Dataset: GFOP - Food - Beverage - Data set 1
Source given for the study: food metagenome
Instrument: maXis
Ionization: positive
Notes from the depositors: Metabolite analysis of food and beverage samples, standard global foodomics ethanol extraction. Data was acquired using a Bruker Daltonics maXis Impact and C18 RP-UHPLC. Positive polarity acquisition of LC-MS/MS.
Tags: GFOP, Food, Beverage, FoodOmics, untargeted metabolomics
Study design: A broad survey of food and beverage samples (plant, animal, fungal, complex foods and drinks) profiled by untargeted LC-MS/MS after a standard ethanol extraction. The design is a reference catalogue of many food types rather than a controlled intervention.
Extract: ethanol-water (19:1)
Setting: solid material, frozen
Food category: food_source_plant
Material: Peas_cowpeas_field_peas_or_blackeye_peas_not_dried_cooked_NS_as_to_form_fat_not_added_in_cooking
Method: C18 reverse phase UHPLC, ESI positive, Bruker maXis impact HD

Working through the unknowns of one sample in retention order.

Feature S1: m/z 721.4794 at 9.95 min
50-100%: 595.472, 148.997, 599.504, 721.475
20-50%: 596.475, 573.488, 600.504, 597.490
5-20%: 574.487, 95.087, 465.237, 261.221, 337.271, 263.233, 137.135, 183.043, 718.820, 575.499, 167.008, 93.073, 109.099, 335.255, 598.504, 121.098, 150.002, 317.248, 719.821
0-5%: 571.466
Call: Best ion formula, uncertain: C39H71NaO8P+.

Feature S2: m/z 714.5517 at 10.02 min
50-100%: 262.253 [C18H32N+]
20-50%: 516.477 [C34H62NO2+]
5-20%: 263.256, 534.489 [C34H64NO3+], 280.264 [C18H34NO+], 250.253 [C17H32N+], 517.482, 535.492, 504.480, 272.258 [C16H34NO2+], 518.492 [C34H64NO2+], 696.541 [C40H74NO8+]
0-5%: 245.227 [C18H29+]
Call: Tentatively the lipid HexCer 34:2;O3 (C40H75NO9, [M+H]+). (p = 0.53)

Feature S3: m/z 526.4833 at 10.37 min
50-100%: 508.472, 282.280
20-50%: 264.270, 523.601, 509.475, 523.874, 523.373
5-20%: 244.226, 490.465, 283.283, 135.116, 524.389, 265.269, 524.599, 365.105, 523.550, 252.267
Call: The ion is C32H64NO4+. A better scan would help confirm this.

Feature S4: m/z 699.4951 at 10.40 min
50-100%: 573.487 [C37H65O4+]
20-50%: 574.491, 559.471 [C36H63O4+]
5-20%: 313.274 [C19H37O3+], 261.221 [C18H29O+], 183.042 [C5H12O5P+], 575.500, 560.475, 317.247 [C21H33O2+], 239.239
0-5%: 335.258 [C21H35O3+], 337.273 [C21H37O3+], 365.107, 121.100 [C9H13+]
Call: Tentatively CCC=CCC=CCC=CCCCCCCCC(=O)OC(COC(=O)CCCCCCCCCCCCCCC)COP(=O)(O)OCC or a related isomer (C39H71O8P, [M+H]+). (p = 0.67).
Chance of each structure for C39H71O8P [M+H]+: 67% CCC=CCC=CCC=CCCCCCCCC(=O)OC(COC(=O)CCCCCCCCCCCCCCC)COP(=O)(O)OCC; 4% CCC=CCC=CCC=CCCCCCCCC(=O)OCC(COP(=O)(O)OCC)OC(=O)CCCCCCCCCCCCCCC (in silico); 29% something else

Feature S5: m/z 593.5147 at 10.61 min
50-100%: 313.274 [C19H37O3+], 337.274 [C21H37O3+]
20-50%: 575.503 [C37H67O4+], 314.277
5-20%: 338.277, 263.237 [C18H31O+], 576.504, 95.086 [C7H11+], 109.101 [C8H13+], 245.226 [C18H29+], 239.236, 257.248 [C16H33O2+]
0-5%: 123.117 [C9H15+], 137.133 [C10H17+]
Call: Best ion formula, uncertain: C37H69O5+.

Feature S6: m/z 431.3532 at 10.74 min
50-100%: 165.091 [C10H13O2+], 167.071 [C9H11O3+]
20-50%: 205.123 [C13H17O2+], 151.075 [C9H11O2+], 166.094, 219.138 [C14H19O2+], 149.097
5-20%: 177.090, 191.109, 165.055 [C9H9O3+], 137.060 [C8H9O2+], 175.113, 429.375, 193.087, 207.103 [C12H15O3+], 431.351 [C28H47O3+ precursor], 168.077, 189.130, 163.113, 203.110, 221.119, 159.119, 179.070 [C10H11O3+], 181.086 [C10H13O3+], 161.096 [C11H13O+], 233.151, 135.079, 139.073
Call: Best ion formula, uncertain: C28H47O3+. A better scan would help confirm this. (p = 0.70).
Chance of each structure for C28H46O3 [M+H]+: 7% CC1=C(C)C2=C(CCC(C)(CCCC(C)CCCC(C)CCCC(C)C)O2)C(=O)C1=O; 4% CC(=CCC1=C(O)C(C)=C(C)C(=O)C1=O)CCCC(C)CCCC(C)CCCC(C)C; 3% Cc1c(O)cc2c(c1C)OC(C)(CCCC(C)CCCC(C)CCCC(C)C)CC2=O; 86% something else

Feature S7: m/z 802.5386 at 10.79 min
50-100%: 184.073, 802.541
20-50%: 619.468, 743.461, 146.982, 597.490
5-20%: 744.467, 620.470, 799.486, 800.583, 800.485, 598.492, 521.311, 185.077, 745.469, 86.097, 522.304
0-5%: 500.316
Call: Low-mass fragments fit 86.097 C5H12N+. Formula: undetermined. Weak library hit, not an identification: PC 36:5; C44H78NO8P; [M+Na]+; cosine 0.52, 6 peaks.

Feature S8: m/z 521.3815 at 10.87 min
50-100%: 521.381 [C29H54NaO6+ precursor]
20-50%: 271.197, 381.335 [C22H46NaO3+], 411.360 [C27H48NaO+]
Call: The ion is C29H54NaO6+. Class: Glycerolipids. A better scan would help confirm this. (p = 0.98)
